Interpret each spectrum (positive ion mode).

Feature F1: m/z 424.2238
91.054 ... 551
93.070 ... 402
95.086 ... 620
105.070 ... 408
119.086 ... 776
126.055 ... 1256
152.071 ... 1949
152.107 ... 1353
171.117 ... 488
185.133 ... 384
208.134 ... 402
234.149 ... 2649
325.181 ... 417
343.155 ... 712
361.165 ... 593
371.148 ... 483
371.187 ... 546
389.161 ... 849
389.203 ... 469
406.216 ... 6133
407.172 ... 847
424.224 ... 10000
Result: Ion C23H35ClNO4+, likely [M+H]+ of C23H34ClNO4; structure open. This scan alone may not settle the call. Eluted at 5.3 min.
Peak formulas, by exact mass: 91.054: C7H7+ | 93.070: C7H9+ | 95.086: C7H11+ | 105.070: C8H9+ | 119.086: C9H11+ | 126.055: C6H8NO2+ | 152.071: C8H10NO2+ | 152.107: C9H14NO+ | 171.117: C13H15+ | 185.133: C14H17+ | 208.134: C12H18NO2+ | 234.149: C14H20NO2+ | 343.155: C17H26ClNO4+• | 406.216: C23H33ClNO3+ | 424.224: precursor

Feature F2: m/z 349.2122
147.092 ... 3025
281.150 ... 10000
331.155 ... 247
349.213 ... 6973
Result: Tentative composition C19H29N2O4+. Eluted at 5.3 min.
Peak formulas, by exact mass: 147.092: C9H11N2+ | 281.150: C14H21N2O4+ | 349.213: precursor

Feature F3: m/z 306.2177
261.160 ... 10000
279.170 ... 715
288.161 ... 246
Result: Tentative composition C17H28N3O2+. Another ion of the same compound would help confirm this. Eluted at 5.3 min.
Peak formulas, by exact mass: 261.160: C15H21N2O2+

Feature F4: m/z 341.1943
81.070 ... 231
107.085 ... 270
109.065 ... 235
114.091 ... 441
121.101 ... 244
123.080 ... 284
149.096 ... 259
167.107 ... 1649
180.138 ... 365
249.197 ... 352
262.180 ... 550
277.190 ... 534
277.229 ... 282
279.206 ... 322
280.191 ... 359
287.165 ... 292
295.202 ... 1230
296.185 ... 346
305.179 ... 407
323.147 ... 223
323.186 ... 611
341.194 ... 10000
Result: Low-mass fragments fit 167.107 C10H15O2+, 114.091 C6H12NO+, 109.065 C7H9O+, 107.085 C8H11+, 81.070 C6H9+. Formula: undetermined. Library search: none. Eluted at 5.3 min.

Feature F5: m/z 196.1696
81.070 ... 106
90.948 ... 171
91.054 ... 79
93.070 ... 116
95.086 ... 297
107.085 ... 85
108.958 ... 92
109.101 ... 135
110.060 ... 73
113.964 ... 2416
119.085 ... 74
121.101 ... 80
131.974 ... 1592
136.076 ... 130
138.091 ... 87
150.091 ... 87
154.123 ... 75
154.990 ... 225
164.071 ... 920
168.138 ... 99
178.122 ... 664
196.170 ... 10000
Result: Tentative composition C12H22NO+. This spectrum alone may not be enough to confirm it. Eluted at 5.4 min.

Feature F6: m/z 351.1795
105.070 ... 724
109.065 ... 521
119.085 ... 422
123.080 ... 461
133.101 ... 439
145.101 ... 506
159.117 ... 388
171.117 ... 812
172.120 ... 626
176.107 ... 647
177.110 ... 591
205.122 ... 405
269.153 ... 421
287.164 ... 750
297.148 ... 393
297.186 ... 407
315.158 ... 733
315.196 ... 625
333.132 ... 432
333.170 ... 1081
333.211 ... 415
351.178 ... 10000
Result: Ion C19H27O6+, likely [M+H]+ of C19H26O6; structure open. Eluted at 5.4 min.
Peak formulas, by exact mass: 105.070: C8H9+ | 109.065: C7H9O+ | 119.085: C9H11+ | 123.080: C8H11O+ | 133.101: C10H13+ | 145.101: C11H13+ | 159.117: C12H15+ | 171.117: C13H15+ | 205.122: C13H17O2+ | 269.153: C18H21O2+ | 287.164: C18H23O3+ | 297.148: C19H21O3+ | 315.158: C19H23O4+ | 333.170: C19H25O5+ | 351.178: precursor

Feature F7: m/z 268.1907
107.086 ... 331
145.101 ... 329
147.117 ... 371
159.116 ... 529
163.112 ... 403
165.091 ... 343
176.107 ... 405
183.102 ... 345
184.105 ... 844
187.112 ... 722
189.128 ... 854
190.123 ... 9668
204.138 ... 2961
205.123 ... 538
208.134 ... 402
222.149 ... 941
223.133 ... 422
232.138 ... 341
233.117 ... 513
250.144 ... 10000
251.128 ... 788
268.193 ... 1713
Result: Tentative composition C15H26NO3+. Eluted at 5.4 min.
Peak formulas, by exact mass: 159.116: C12H15+ | 163.112: C11H15O+ | 187.112: C13H15O+ | 189.128: C13H17O+ | 190.123: C12H16NO+ | 204.138: C13H18NO+ | 205.123: C13H17O2+ | 222.149: C13H20NO2+ | 223.133: C13H19O3+ | 268.193: precursor

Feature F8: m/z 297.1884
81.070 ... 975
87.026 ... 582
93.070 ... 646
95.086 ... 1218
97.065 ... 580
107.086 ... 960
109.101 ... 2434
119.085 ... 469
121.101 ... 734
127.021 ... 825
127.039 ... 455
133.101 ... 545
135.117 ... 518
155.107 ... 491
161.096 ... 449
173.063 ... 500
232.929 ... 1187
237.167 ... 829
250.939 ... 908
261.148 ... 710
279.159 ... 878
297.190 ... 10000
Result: Losses from the precursor: C2H4O2 to 237.167. Low-mass fragments fit 155.107 C9H15O2+, 135.117 C10H15+, 133.101 C10H13+, 121.101 C9H13+, 119.085 C9H11+, 109.101 C8H13+, 107.086 C8H11+, 97.065 C6H9O+, 95.086 C7H11+, 93.070 C7H9+, 81.070 C6H9+. Formula: undetermined. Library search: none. Eluted at 5.4 min.

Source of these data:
Source given for the study: environmental samples
Instrument: Q Exactive
Method: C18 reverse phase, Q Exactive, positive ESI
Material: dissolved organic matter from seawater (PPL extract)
Extract: solid phase extraction (PPL), methanol
Study: Lab ETNP 2017 and 2018
Repository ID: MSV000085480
